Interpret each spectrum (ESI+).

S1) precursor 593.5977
{"MZ": [139.109, 189.110, 199.174, 299.258, 309.325, 310.312, 311.308, 327.340, 328.339, 340.258, 462.458, 473.315, 561.483, 571.382, 579.526, 590.559, 591.465, 593.599], "y": [137, 108, 69, 80, 243, 999, 170, 316, 79, 75, 79, 68, 73, 71, 119, 82, 161, 802], "assignment": ["", "", "", "", "C20H41N2+", "C20H40NO+", "C19H39N2O+", "", "", "", "", "", "", "", "", "", "", "C38H77N2O2+ (precursor)"]}
Interpretation: Ion formula probably C38H77N2O2+. tR 5.9 min.
Chance of each structure for C38H76N2O2 [M+H]+: CCCCCCCCCCCCCCCCCC(=O)NCCNC(=O)CCCCCCCCCCCCCCCCC 44%; other 56%

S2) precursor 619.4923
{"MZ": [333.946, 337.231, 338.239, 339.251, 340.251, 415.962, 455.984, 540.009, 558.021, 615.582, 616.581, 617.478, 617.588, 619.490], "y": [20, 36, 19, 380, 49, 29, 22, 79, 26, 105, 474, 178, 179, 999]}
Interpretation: Ion formula probably C38H67O6+. This scan alone may not settle the call. tR 5.9 min.

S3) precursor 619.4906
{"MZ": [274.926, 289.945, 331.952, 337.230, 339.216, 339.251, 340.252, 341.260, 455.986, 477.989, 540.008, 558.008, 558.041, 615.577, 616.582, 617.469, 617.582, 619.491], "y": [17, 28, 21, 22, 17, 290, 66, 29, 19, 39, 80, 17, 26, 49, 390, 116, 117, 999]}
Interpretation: Ion formula probably C38H67O6+. This scan alone may not settle the call. tR 5.9 min.

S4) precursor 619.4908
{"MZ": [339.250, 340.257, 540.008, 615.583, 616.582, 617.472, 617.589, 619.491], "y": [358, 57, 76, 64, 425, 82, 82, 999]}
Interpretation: Ion formula probably C38H67O6+. This scan alone may not settle the call. tR 5.9 min.

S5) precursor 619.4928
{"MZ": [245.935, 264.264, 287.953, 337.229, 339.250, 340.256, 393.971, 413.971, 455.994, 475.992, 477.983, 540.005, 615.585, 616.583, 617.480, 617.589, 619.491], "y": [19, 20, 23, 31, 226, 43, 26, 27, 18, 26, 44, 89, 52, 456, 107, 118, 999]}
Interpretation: Ion formula probably C38H67O6+. This scan alone may not settle the call. tR 6.0 min.

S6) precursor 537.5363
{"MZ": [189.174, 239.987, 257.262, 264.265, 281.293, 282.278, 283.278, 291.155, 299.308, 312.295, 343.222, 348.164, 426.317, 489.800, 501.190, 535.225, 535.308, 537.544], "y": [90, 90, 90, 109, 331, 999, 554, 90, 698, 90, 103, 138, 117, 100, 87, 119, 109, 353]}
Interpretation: Ion formula probably C34H69N2O2+. tR 6.0 min.

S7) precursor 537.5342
{"MZ": [80.948, 96.919, 256.260, 259.133, 281.295, 282.277, 283.286, 293.228, 299.307, 300.309, 333.195, 338.290, 457.973, 497.279, 505.422, 534.318, 535.423, 537.535], "y": [41, 41, 85, 42, 320, 999, 184, 41, 682, 71, 46, 55, 42, 49, 52, 41, 55, 795], "assignment": ["", "", "C16H34NO+", "", "C18H37N2+", "C18H36NO+", "", "", "C18H39N2O+", "", "", "", "", "", "", "", "", "C34H69N2O2+ (precursor)"]}
Interpretation: [M+H]+ of C34H68N2O2; a weak lead is N-[2-(hexadecanoylamino)ethyl]hexadecanamide, CCCCCCCCCCCCCCCC(=O)NCCNC(=O)CCCCCCCCCCCCCCC or something close to it. Class: Fatty Acyls. tR 6.0 min.
Chance of each structure for C34H68N2O2 [M+H]+: N-[2-(hexadecanoylamino)ethyl]hexadecanamide, CCCCCCCCCCCCCCCC(=O)NCCNC(=O)CCCCCCCCCCCCCCC 64%; other 36%

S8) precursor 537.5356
{"MZ": [281.296, 282.281, 283.283, 284.287, 299.306, 300.315, 537.536], "y": [357, 758, 195, 38, 508, 75, 999], "assignment": ["C18H37N2+", "C18H36NO+", "", "", "C18H39N2O+", "", "C34H69N2O2+ (precursor)"]}
Interpretation: [M+H]+ of C34H68N2O2; a weak lead is N-[2-(hexadecanoylamino)ethyl]hexadecanamide, CCCCCCCCCCCCCCCC(=O)NCCNC(=O)CCCCCCCCCCCCCCC or something close to it. Class: Fatty Acyls. tR 6.0 min.
Chance of each structure for C34H68N2O2 [M+H]+: N-[2-(hexadecanoylamino)ethyl]hexadecanamide, CCCCCCCCCCCCCCCC(=O)NCCNC(=O)CCCCCCCCCCCCCCC 64%; other 36%

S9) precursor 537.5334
{"MZ": [281.287, 282.278, 283.281, 299.306, 300.312, 537.536], "y": [64, 999, 196, 339, 99, 622], "assignment": ["", "C18H36NO+", "", "C18H39N2O+", "", "C34H69N2O2+ (precursor)"]}
Interpretation: [M+H]+ of C34H68N2O2; a weak lead is N-[2-(hexadecanoylamino)ethyl]hexadecanamide, CCCCCCCCCCCCCCCC(=O)NCCNC(=O)CCCCCCCCCCCCCCC or something close to it. tR 6.1 min.
Chance of each structure for C34H68N2O2 [M+H]+: N-[2-(hexadecanoylamino)ethyl]hexadecanamide, CCCCCCCCCCCCCCCC(=O)NCCNC(=O)CCCCCCCCCCCCCCC 66%; other 34%

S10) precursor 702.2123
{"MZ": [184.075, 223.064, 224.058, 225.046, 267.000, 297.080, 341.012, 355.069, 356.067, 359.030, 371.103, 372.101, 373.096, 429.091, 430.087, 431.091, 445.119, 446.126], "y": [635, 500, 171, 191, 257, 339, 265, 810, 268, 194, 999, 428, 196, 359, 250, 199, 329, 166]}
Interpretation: Likely siloxane background ion. This scan alone may not settle the call. tR 6.1 min.

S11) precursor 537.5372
{"MZ": [281.295, 282.279, 283.281, 299.306, 300.310, 537.539], "y": [363, 999, 164, 387, 139, 790], "assignment": ["C18H37N2+", "C18H36NO+", "", "C18H39N2O+", "", "C34H69N2O2+ (precursor)"]}
Interpretation: [M+H]+ of C34H68N2O2; a weak lead is N-[2-(hexadecanoylamino)ethyl]hexadecanamide, CCCCCCCCCCCCCCCC(=O)NCCNC(=O)CCCCCCCCCCCCCCC or something close to it. Class: Fatty Acyls. tR 6.1 min.
Chance of each structure for C34H68N2O2 [M+H]+: N-[2-(hexadecanoylamino)ethyl]hexadecanamide, CCCCCCCCCCCCCCCC(=O)NCCNC(=O)CCCCCCCCCCCCCCC 67%; other 33%

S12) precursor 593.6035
{"MZ": [252.975, 263.123, 309.326, 310.310, 311.313, 312.319, 317.251, 327.337, 328.342, 369.283, 387.215, 418.299, 432.370, 493.590, 575.586, 577.611, 591.561, 593.598], "y": [67, 56, 454, 932, 238, 89, 74, 745, 224, 58, 65, 70, 74, 67, 105, 58, 51, 999], "assignment": ["", "", "C20H41N2+", "C20H40NO+", "", "", "", "C20H43N2O+", "", "", "", "", "", "", "C38H75N2O+ (loss of H2O)", "", "", "C38H77N2O2+ (precursor)"]}
Interpretation: Ion formula probably C38H77N2O2+. This scan alone may not settle the call. tR 6.1 min.
Chance of each structure for C38H76N2O2 [M+H]+: CCCCCCCCCCCCCCCCCC(=O)NCCNC(=O)CCCCCCCCCCCCCCCCC 25%; CC(C)CCCCCCCCCCCCCCC(=O)NCCNC(=O)CCCCCCCCCCCCCCC(C)C 3%; other 72%

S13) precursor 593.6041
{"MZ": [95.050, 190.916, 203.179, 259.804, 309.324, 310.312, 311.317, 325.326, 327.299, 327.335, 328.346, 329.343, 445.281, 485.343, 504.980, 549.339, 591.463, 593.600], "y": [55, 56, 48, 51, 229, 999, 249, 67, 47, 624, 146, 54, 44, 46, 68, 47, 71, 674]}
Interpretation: Ion formula probably C38H77N2O2+. This scan alone may not settle the call. tR 6.2 min.

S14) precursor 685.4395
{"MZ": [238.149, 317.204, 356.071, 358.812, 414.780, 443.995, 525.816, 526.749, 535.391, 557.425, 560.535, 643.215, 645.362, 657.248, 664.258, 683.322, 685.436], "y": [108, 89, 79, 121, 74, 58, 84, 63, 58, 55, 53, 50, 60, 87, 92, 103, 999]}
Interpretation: Ion formula probably C42H63NaO4P+. This ion alone may not settle the call. tR 6.2 min.

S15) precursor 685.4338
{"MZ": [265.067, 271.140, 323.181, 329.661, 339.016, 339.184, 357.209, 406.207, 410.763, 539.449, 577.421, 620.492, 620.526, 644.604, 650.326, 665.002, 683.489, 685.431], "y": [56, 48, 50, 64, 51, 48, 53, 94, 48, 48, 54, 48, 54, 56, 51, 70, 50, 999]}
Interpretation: Composition C42H63NaO4P+; not identified further. This ion alone may not settle the call. tR 6.2 min.

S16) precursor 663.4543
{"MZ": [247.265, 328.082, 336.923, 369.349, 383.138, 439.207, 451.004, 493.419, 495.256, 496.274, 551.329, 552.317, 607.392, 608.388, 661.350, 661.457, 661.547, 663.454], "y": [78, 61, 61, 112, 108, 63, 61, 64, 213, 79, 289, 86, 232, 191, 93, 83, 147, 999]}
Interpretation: [M+H]+ of C42H63O4P; a weak lead is Tris(2,4-di-tert-butylphenyl)phosphate, CC(C)(C)c1ccc(OP(=O)(Oc2ccc(C(C)(C)C)cc2C(C)(C)C)Oc2ccc(C(C)(C)C)cc2C(C)(C)C)c(C(C)(C)C)c1 or something close to it. tR 6.3 min.

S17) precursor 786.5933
{"MZ": [184.073, 782.570, 783.571, 784.582, 786.599], "y": [999, 86, 94, 44, 484], "assignment": ["C5H15NO4P+", "", "", "", "C44H85NO8P+ (precursor)"]}
Interpretation: Composition C44H85NO8P+; not identified further. This scan alone may not settle the call. tR 6.4 min.

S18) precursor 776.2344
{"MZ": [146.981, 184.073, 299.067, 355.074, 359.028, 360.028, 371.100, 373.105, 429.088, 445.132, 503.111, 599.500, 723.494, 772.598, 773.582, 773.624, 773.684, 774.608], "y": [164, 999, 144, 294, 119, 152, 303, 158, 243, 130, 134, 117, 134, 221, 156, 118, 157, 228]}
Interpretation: Likely siloxane background ion. This scan alone may not settle the call. tR 6.4 min.

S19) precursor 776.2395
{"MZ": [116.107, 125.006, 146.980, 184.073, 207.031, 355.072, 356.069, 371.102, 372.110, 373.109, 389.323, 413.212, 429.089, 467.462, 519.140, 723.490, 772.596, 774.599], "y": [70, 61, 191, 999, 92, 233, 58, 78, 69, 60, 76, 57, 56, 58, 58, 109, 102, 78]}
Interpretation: Likely siloxane background ion. This scan alone may not settle the call. tR 6.4 min.

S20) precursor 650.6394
{"MZ": [108.054, 158.967, 177.124, 218.918, 262.252, 264.269, 265.273, 282.278, 308.912, 369.146, 372.962, 375.246, 531.234, 614.611, 630.621, 631.630, 632.627, 647.462], "y": [72, 148, 97, 81, 332, 999, 95, 134, 62, 62, 55, 69, 106, 161, 491, 238, 367, 129], "assignment": ["", "", "", "", "C18H32N+", "C18H34N+", "", "C18H36NO+", "", "", "", "", "", "", "", "", "C42H82NO2+ (loss of H2O)", ""]}
Interpretation: Ion C42H84NO3+, likely [M+H]+ of C42H83NO3; structure open. Class: Sphingolipids. tR 6.6 min.

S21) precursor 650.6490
{"MZ": [252.271, 262.252, 264.270, 265.272, 278.286, 281.277, 282.279, 283.280, 368.392, 612.618, 614.628, 630.617, 631.558, 631.619, 632.633, 633.643, 634.645, 647.565], "y": [165, 529, 997, 266, 106, 125, 181, 117, 159, 149, 109, 999, 138, 805, 789, 186, 128, 112], "assignment": ["", "C18H32N+", "C18H34N+", "", "C19H36N+", "", "C18H36NO+", "", "", "", "", "", "", "", "C42H82NO2+ (loss of H2O)", "", "", ""]}
Interpretation: Composition C42H84NO3+; not identified further. Class: Sphingolipids. tR 6.7 min.

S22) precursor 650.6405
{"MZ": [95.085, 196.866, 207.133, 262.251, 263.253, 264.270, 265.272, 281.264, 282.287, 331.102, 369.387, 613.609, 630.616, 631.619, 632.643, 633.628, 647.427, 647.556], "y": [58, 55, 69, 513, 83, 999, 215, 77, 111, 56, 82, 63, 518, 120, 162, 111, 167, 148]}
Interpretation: Likely the lipid Cer 42:1;O2 (C42H83NO3, [M+H]+). tR 6.7 min.

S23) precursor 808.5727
{"MZ": [86.095, 146.983, 184.073, 185.079, 465.228, 502.345, 507.377, 603.533, 625.514, 626.515, 627.521, 749.511, 750.512, 751.509, 806.564, 808.583], "y": [25, 66, 430, 43, 19, 18, 18, 58, 204, 36, 17, 209, 122, 27, 18, 999], "assignment": ["C5H12N+", "C4H4O4P+", "", "", "", "C23H53NO8P+", "C27H56O6P+", "C39H71O4+", "", "", "", "", "", "C39H76O11P+ (loss of C3H7N)", "", ""]}
Interpretation: Ion formula probably C42H83NO11P+. This scan alone may not settle the call. tR 6.8 min.
Chance of each structure: CCCCCCCCCCCCCCCC(=O)OCC(COP(=O)([O-])OCC[N+](C)(C)C)OC(=O)CCCCCCCC1OOC(CCCCCCCC)O1 as [M+H]+ 19%; CCCCCCCCCCCCCCCC(=O)OCC(COP(=O)(O)OCC[N+](C)(C)C)OC(=O)CCCCCCCC1OOOC1CCCCCCCC as [M]+ 17%; other 64%

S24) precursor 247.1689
{"MZ": [104.009, 124.086, 148.092, 149.091, 165.114, 189.114, 199.984, 200.201, 220.885, 224.028, 228.233, 247.170], "y": [136, 999, 131, 78, 86, 44, 78, 63, 76, 92, 149, 73], "assignment": ["", "C6H10N3+", "", "", "C8H13N4+ (loss of C4H6N2)", "C10H13N4+ (loss of C2H6N2)", "", "", "", "", "", ""]}
Interpretation: Ion formula probably C12H19N6+. This scan alone may not settle the call. tR 6.9 min.

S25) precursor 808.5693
{"MZ": [86.096, 146.981, 184.073, 185.077, 603.544, 604.542, 625.514, 626.516, 627.529, 749.507, 750.517, 751.540, 805.567, 806.557], "y": [56, 245, 999, 91, 103, 120, 268, 189, 75, 405, 159, 87, 45, 72], "assignment": ["C5H12N+", "", "", "", "C36H76O4P+", "C35H75NO4P+", "", "", "", "", "C39H77NO10P+ (loss of C3H6O)", "C40H80O10P+ (loss of C2H3NO)", "", ""]}
Interpretation: Ion formula probably C42H83NO11P+. This scan alone may not settle the call. tR 6.9 min.
Chance of each structure: CCCCCCCCCCCCCCCC(=O)OCC(COP(=O)([O-])OCC[N+](C)(C)C)OC(=O)CCCCCCCC1OOC(CCCCCCCC)O1 as [M+H]+ 19%; CCCCCCCCCCCCCCCC(=O)OCC(COP(=O)(O)OCC[N+](C)(C)C)OC(=O)CCCCCCCC1OOOC1CCCCCCCC as [M]+ 17%; other 64%

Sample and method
Source: Homo sapiens
Instrument: maXis
Dataset: DrugMetabolism
